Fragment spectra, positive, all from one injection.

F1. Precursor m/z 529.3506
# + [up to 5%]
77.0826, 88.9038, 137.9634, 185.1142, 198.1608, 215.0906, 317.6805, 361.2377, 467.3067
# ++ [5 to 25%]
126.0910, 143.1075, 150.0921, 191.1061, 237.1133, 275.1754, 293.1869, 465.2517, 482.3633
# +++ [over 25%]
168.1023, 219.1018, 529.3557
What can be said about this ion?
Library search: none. No confident formula. By mass alone: 150.0921 C9H12NO+, 143.1075 C8H15O2+. Elutes at 4.5 min.

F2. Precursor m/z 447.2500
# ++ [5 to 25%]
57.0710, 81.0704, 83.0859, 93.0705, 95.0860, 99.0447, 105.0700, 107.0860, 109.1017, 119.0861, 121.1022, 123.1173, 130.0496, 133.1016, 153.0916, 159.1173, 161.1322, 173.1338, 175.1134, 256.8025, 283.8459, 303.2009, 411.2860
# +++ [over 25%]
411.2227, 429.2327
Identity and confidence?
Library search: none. No confident formula. By mass alone: 161.1322 C12H17+, 159.1173 C12H15+, 153.0916 C9H13O2+, 133.1016 C10H13+, 130.0496 C5H8NO3+, 123.1173 C9H15+, 119.0861 C9H11+, 109.1017 C8H13+, 107.0860 C8H11+, 105.0700 C8H9+, 99.0447 C5H7O2+, 95.0860 C7H11+, 93.0705 C7H9+, 83.0859 C6H11+, 81.0704 C6H9+. Elutes at 4.9 min.

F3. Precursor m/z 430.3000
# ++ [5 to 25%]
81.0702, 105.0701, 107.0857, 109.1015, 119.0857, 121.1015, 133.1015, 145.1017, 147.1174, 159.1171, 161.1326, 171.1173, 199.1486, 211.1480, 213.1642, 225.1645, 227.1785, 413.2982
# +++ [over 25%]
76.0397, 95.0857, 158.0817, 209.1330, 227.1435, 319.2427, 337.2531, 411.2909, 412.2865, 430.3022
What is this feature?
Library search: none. No confident formula. By mass alone: 171.1173 C13H15+, 161.1326 C12H17+, 159.1171 C12H15+, 158.0817 C7H12NO3+, 147.1174 C11H15+, 145.1017 C11H13+, 133.1015 C10H13+, 121.1015 C9H13+, 119.0857 C9H11+, 109.1015 C8H13+, 107.0857 C8H11+, 105.0701 C8H9+, 95.0857 C7H11+, 81.0702 C6H9+, 76.0397 C2H6NO2+. Elutes at 4.5 min.

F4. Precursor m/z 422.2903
# + [up to 5%]
157.1013 [C12H13+], 281.1899, 293.1900 [C21H25O+], 352.2355
# ++ [5 to 25%]
209.1329 [C16H17+], 227.1435 [C16H19O+], 243.1382, 333.2213 [C24H29O+ (H11NO4 lost)], 370.2462, 422.2907 [C24H40NO5+ (precursor)]
# +++ [over 25%]
351.2325 [C24H31O2+ (H9NO3 lost)], 369.2430 [C24H33O3+ (2 H2O + NH3 lost)], 387.2536 [C24H35O4+ (H2O + NH3 lost)]
Annotation?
Tentatively 3a-7,12-diketo-cholanic-acid, CC(CCC(=O)O)C1CCC2C3C(=O)CC4CC(O)CCC4(C)C3CC(=O)C12C or a related isomer (C24H36O5, [M+NH4]+). Class: Steroids and steroid derivatives. Elutes at 4.6 min.
Ranked candidates for C24H36O5 [M+NH4]+: 3a-7,12-diketo-cholanic-acid, CC(CCC(=O)O)C1CCC2C3C(=O)CC4CC(O)CCC4(C)C3CC(=O)C12C (46%); none of these (54%)

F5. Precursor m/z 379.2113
# + [up to 5%]
54.0415, 89.0137, 93.0702 [C7H9+], 95.0860 [C7H11+], 111.0817, 125.0967 [C8H13O+], 129.9745, 145.1018 [C11H13+], 153.0574, 157.1015 [C12H13+], 259.3247, 368.0938
# ++ [5 to 25%]
67.0549 [C5H7+], 81.0705 [C6H9+], 109.1020 [C8H13+], 119.0864 [C9H11+], 159.1183, 225.1650 [C17H21+], 360.2238
# +++ [over 25%]
379.2112 [C21H31O6+ (precursor)]
Identity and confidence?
Best ion formula, uncertain: C21H31O6+. Elutes at 4.7 min.

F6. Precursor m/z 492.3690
# + [up to 5%]
81.0703 [C6H9+], 95.0861 [C7H11+], 121.1013 [C9H13+]
# ++ [5 to 25%]
101.0600 [C5H9O2+], 118.0864 [C5H12NO2+], 135.1176 [C10H15+], 161.1327 [C12H17+], 175.1488 [C13H19+], 200.1287 [C10H18NO3+], 201.1637 [C15H21+], 339.2691, 474.3587 [C29H48NO4+ (H2O lost)]
# +++ [over 25%]
100.0759 [C5H10NO+], 456.3474 [C29H46NO3+ (2 H2O lost)]
Annotation?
Likely Val-DCA, CC(C)C(NC(=O)CCC(C)C1CCC2C3CCC4CC(O)CCC4(C)C3CC(O)C12C)C(=O)O or a close isomer (C29H49NO5, [M+H]+). Elutes at 4.7 min.

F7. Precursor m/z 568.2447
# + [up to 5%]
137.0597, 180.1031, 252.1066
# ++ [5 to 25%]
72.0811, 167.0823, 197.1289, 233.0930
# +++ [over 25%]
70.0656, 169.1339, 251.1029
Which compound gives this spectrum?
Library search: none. No confident formula. By mass alone: 169.1339 C9H17N2O+, 167.0823 C8H11N2O2+, 72.0811 C4H10N+, 70.0656 C4H8N+. Elutes at 4.6 min.

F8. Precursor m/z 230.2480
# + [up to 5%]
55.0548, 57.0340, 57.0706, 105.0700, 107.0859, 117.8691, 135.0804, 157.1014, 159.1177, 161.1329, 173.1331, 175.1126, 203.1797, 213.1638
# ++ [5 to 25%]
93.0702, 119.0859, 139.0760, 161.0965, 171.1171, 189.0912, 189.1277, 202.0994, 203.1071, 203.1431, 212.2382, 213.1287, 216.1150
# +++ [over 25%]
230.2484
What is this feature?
Best ion formula, uncertain: C14H32NO+. Elutes at 5.0 min.

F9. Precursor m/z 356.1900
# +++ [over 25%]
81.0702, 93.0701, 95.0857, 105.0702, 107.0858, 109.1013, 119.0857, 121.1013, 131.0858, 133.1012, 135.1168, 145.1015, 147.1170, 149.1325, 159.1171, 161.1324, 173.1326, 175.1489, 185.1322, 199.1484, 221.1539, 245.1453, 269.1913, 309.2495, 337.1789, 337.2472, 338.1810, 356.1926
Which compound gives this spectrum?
Best ion formula, uncertain: C20H28NaO4+. The selected precursor is its M+1 isotope peak. Elutes at 4.6 min.

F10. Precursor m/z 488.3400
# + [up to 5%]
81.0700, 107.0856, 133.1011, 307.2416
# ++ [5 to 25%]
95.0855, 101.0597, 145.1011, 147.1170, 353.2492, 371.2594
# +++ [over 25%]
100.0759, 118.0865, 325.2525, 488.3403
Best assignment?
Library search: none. No confident formula. By mass alone: 147.1170 C11H15+, 145.1011 C11H13+, 118.0865 C5H12NO2+, 101.0597 C5H9O2+, 100.0759 C5H10NO+, 95.0855 C7H11+. Elutes at 5.1 min.

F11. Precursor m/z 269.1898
# ++ [5 to 25%]
67.0548 [C5H7+], 69.0706 [C5H9+], 81.0704 [C6H9+], 83.0859 [C6H11+], 93.0706 [C7H9+], 95.0861 [C7H11+], 97.0287, 109.1019 [C8H13+], 121.1015 [C9H13+], 129.0707 [C10H9+], 143.0859 [C11H11+], 145.1017 [C11H13+], 147.0804 [C10H11O+], 157.1019 [C12H13+], 169.1004, 171.1176 [C13H15+ (C6H10O lost)], 173.1332 [C13H17+ (C6H8O lost)], 175.1131 [C12H15O+ (C7H10 lost)], 185.1343, 187.1120 [C13H15O+ (C6H10 lost)], 195.1187, 199.1128 [C14H15O+ (C5H10 lost)], 211.1484 [C16H19+ (C3H6O lost)], 213.1277 [C15H17O+ (C4H8 lost)], 223.1695, 227.1450
# +++ [over 25%]
251.1621, 269.1911 [C19H25O+ (precursor)]
Which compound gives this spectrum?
Best ion formula, uncertain: C19H25O+. Elutes at 4.9 min.

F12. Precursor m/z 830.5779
# + [up to 5%]
372.2619, 408.2799, 424.3094
# ++ [5 to 25%]
243.1386 [C16H19O2+], 271.1693 [C18H23O2+], 307.2414, 335.2366 [C24H31O+], 354.2542, 390.2722
# +++ [over 25%]
353.2478 [C24H33O2+], 371.2593 [C24H35O3+], 389.2692 [C24H37O4+], 407.2805 [C24H39O5+], 427.2453
What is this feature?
Likely 3-Dehydrocholic acid, CC(CCC(=O)O)C1CCC2C3C(O)CC4CC(=O)CCC4(C)C3CC(O)C12C or a close isomer (C24H38O5, [2M+NH4]+). Class: Steroids and steroid derivatives. Another ion of the same compound would help confirm this. Elutes at 4.6 min.

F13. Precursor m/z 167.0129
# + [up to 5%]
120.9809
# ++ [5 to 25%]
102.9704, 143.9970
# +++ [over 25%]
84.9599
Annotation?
Likely inorganic or metal-containing ion. Elutes at 4.8 min.

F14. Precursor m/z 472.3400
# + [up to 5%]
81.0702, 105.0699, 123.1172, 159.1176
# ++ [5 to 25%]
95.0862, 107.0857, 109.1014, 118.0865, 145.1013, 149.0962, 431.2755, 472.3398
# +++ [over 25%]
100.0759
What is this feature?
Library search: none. No confident formula. By mass alone: 149.0962 C10H13O+, 145.1013 C11H13+, 118.0865 C5H12NO2+, 109.1014 C8H13+, 107.0857 C8H11+, 100.0759 C5H10NO+, 95.0862 C7H11+. Elutes at 4.9 min.

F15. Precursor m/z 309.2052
# ++ [5 to 25%]
55.0548 [C4H7+], 67.0548 [C5H7+], 69.0703 [C5H9+], 71.0492 [C4H7O+], 83.0858 [C6H11+], 85.0651 [C5H9O+], 93.0701 [C7H9+], 95.0855 [C7H11+], 105.0701 [C8H9+], 107.0855 [C8H11+], 109.1010 [C8H13+], 119.0858 [C9H11+], 125.0966 [C8H13O+], 135.0809 [C9H11O+], 139.0749 [C8H11O2+], 143.0865 [C11H11+], 145.1013 [C11H13+], 171.1175, 193.1221 [C12H17O2+], 207.1178 [C16H15+], 234.1405, 250.1660, 273.1854 [C18H25O2+ (2 H2O lost)], 292.2002
# +++ [over 25%]
81.0703 [C6H9+], 249.1644, 291.1951 [C18H27O3+ (H2O lost)], 309.2059 [C18H29O4+ (precursor)]
Best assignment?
Best ion formula, uncertain: C18H29O4+. A better scan would help confirm this. Elutes at 4.7 min.

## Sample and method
Organism or sample type: Rattus norvegicus
MS platform: Q Exactive
Preparation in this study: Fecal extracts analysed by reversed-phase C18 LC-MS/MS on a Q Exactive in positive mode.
Setting: chronic disruption of rhythms
Material: feces
Treatment: prebiotic diet
Study: ONR Primary - Rat - fecal
